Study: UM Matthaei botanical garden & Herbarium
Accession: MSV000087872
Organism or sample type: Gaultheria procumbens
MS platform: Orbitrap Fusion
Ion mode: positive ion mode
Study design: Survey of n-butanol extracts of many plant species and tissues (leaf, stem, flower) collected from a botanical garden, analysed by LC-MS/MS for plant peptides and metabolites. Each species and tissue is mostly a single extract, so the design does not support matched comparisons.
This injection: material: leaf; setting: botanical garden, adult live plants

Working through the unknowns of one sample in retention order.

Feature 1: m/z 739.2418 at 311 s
strong (>30%): 85.0290 [C4H5O2+] 253.1950 [C19H25+] 255.2106 [C19H27+] 271.2055 [C19H27O+] 433.2590 [C25H37O6+] 577.3737
medium (5-30%): 69.0706 [C5H9+] 109.0652 [C7H9O+] 115.0757 [C6H11O2+] 127.0390 [C6H7O3+] 145.0499 [C6H9O4+] 147.1167 [C11H15+] 157.1011 [C12H13+] 167.1064 [C10H15O2+] 273.2223 [C19H29O+] 397.3100 435.2743 739.2410 [precursor]
Call: Ion formula probably C32H44NaO18+. Confidence 0.51.

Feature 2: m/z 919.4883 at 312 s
strong (>30%): 85.0290 [C4H5O2+] 145.0496 [C6H9O4+] 241.1952 [C18H25+] 415.3208 [C27H43O3+] 433.3312 [C27H45O4+]
medium (5-30%): 97.0289 [C5H5O2+] 115.0757 [C6H11O2+] 127.0391 [C6H7O3+] 163.0599 [C6H11O5+] 255.2105 [C19H27+] 259.2057 [C18H27O+] 271.2058 [C19H27O+] 283.2419 [C21H31+] 301.2529 [C21H33O+] 385.3098 [C26H41O2+] 397.3103 [C27H41O2+] 595.3826 [C33H55O9+] 757.4373 [C39H65O14+]
Call: C45H75O19+; most likely C45H74O19 as [M+H]+. No structure assigned. Confidence 0.83.

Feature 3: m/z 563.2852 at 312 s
strong (>30%): 85.0290 [C4H5O2+] 563.2853 [precursor]
medium (5-30%): 71.0498 [C4H7O+] 129.0548 [C6H9O3+] 335.2005 [C23H27O2+] 345.1849 353.2113 [C23H29O3+] 363.1953 371.2221 [C23H31O4+] 381.2059 [C24H29O4+] 417.2269 [C24H33O6+]
weak (<5%): 57.0343 [C3H5O+] 145.1011 [C11H13+] 147.1173 [C11H15+] 161.1325 [C12H17+] 239.1793 [C18H23+] 317.1900 399.2169 [C24H31O5+]
Call: [M+H]+ of C30H42O10; a weak lead is CC1OC(OC2CCC3(C=O)C4CCC5(C)C(c6ccc(=O)oc6)CCC5(O)C4CCC3(O)C2)C(O)C(O)C1O or something close to it. Confidence 0.51.
Ranked candidates for C30H42O10 [M+H]+: CC1OC(OC2CCC3(C=O)C4CCC5(C)C(c6ccc(=O)oc6)CCC5(O)C4CCC3(O)C2)C(O)C(O)C1O 0.35 | not listed 0.65

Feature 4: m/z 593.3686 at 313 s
strong (>30%): 239.1795 [C18H23+] 431.3158 [C27H43O4+]
medium (5-30%): 69.0706 [C5H9+] 85.0290 [C4H5O2+] 99.0808 [C6H11O+] 115.0756 [C6H11O2+] 147.1166 [C11H15+] 257.1899 [C18H25O+] 269.1897 [C19H25O+] 281.2267 [C21H29+] 299.2375 [C21H31O+] 383.2943 [C26H39O2+] 395.2948 [C27H39O2+] 413.3049 [C27H41O3+] 593.3743 [precursor]
weak (<5%): 133.1011 [C10H13+] 145.0495 [C6H9O4+] 287.2001 [C19H27O2+]
Call: C33H53O9+; most likely C33H52O9 as [M+H]+. No structure assigned. Confidence 0.85.

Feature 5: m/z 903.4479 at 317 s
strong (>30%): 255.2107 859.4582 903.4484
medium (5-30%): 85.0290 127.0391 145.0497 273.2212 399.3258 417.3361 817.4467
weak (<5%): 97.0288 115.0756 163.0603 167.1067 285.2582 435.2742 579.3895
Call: Mass differences fit CO2 to 859.4582. Small ions: 127.0391 C6H7O3+, 115.0756 C6H11O2+, 97.0288 C5H5O2+, 85.0290 C4H5O2+.

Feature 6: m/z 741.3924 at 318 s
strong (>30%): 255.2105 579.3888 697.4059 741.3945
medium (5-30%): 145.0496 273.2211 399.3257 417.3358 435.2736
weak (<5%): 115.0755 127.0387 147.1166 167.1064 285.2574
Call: Mass differences fit CO2 to 697.4059. Small ions: 115.0755 C6H11O2+.

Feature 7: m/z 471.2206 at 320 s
strong (>30%): 333.0794 [C11H18NaO10+] 471.2195 [precursor]
medium (5-30%): 85.0290 [C4H5O2+] 145.0497 [C6H9O4+] 255.2104 [C19H27+] 261.0283 279.0388 280.0423 321.0494 335.0948 [C11H20NaO10+] 389.6926
weak (<5%): 97.0290 [C5H5O2+] 113.0597 [C6H9O2+] 127.0389 [C6H7O3+] 256.2148 322.0513 360.6709 361.1717
Call: Ion formula probably C21H36NaO10+. Confidence 0.63.
Ranked candidates for C21H36O10 [M+Na]+: Linalyl beta-vicianoside, C=CC(C)(CCC=C(C)C)OC1OC(COC2OCC(O)C(O)C2O)C(O)C(O)C1O 0.13 | C=CC(C)(CCC=C(C)C)OC1OC(COC2OC(CO)C(O)C2O)C(O)C(O)C1O 0.04 | not listed 0.83

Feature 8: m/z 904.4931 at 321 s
strong (>30%): 255.2106 [C19H27+] 256.2141 273.2212 [C19H29O+] 274.2245 861.4752 [C42H71NO17+•]
medium (5-30%): 127.0390 [C6H7O3+] 145.0496 [C6H9O4+] 257.2173 398.3137 399.3239 400.3282 416.3224 417.3332 418.3379 436.2769 [C32H36O+•] 579.3878 [C33H55O8+] 580.3907 742.4417 [C38H64NO13+]
Call: Ion formula probably C44H74NO18+. A better scan would help confirm this. Confidence 0.84.
